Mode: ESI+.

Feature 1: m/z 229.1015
main peaks | 125.072 [C6H9N2O+ (loss of C4H8OS)]	153.101 [C8H13N2O+ (loss of C2H4OS)]	158.098	181.097 [C9H13N2O2+ (loss of CH4S)]	182.103
other peaks | 124.976	130.065 [C9H8N+ (loss of CH9NO2S)]	143.071	168.078	227.141
Assignment: [M+H]+ of C10H16N2O2S; a weak lead is cyclo(methionylpropyl), CSCCC1NC(=O)C2CCCN2C1=O or something close to it. Likely class: Carboxylic acids and derivatives. This scan alone may not settle the call. RT 114 s.
Chance of each structure for C10H16N2O2S [M+H]+: 0.58 cyclo(methionylpropyl), CSCCC1NC(=O)C2CCCN2C1=O | 0.42 not listed

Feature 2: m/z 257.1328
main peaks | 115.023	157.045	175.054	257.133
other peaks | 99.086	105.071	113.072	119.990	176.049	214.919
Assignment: Low-mass fragments fit 113.072 C5H9N2O+, 105.071 C8H9+. Formula: undetermined. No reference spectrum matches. RT 165 s.

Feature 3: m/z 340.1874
main peaks | 181.098 [C9H13N2O2+ (loss of C7H13NO3)]	182.102
other peaks | 174.097	183.102	209.097 [C15H13O+ (loss of CH13N3O4)]	210.096	216.758	229.156 [C11H21N2O3+ (loss of C5H5NO2)]	247.946	331.214
Assignment: Best ion formula, uncertain: C16H26N3O5+. RT 167 s.

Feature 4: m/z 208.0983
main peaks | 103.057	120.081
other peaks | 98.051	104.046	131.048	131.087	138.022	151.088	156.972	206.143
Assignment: Low-mass fragments fit 120.081 C8H10N+. Often a marker: 120.081 (phenylalanine immonium); isomers are possible. Formula candidates: C8H18NO3S+ 0.19. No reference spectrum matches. RT 175 s.

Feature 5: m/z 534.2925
main peaks | 213.127 [C15H17O+]
other peaks | 116.071 [C5H10NO2+]	181.098 [C9H13N2O2+]	183.155	209.093 [C10H13N2O3+]	211.146 [C11H19N2O2+]	214.134 [C13H16N3+]
Assignment: Best ion formula, uncertain: C26H40N5O7+. This scan alone may not settle the call. RT 181 s.

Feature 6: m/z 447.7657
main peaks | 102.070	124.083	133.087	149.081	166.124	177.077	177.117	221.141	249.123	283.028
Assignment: Low-mass fragments fit 166.124 C10H16NO+. Formula: undetermined. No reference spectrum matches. RT 216 s.

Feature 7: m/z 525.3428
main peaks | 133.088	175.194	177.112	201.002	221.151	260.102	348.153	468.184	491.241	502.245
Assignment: Best ion formula, uncertain: C29H49O8+. Much of the strong signal is not assigned to this ion. RT 222 s.

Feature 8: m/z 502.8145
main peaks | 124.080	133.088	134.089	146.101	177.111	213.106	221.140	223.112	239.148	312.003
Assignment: Formula: undetermined. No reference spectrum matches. RT 223 s.

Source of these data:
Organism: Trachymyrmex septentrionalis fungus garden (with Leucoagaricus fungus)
Instrument: maXis
Health: healthy
Setting: North Carolina (colony collection site)
Material: fungus garden
Extract: dichloromethane-methanol 2:1
Latitude and longitude as deposited: 34.58 N, 78.45 W
Method: UPLC C18 reversed phase, maXis Q-TOF, ESI positive
Dataset: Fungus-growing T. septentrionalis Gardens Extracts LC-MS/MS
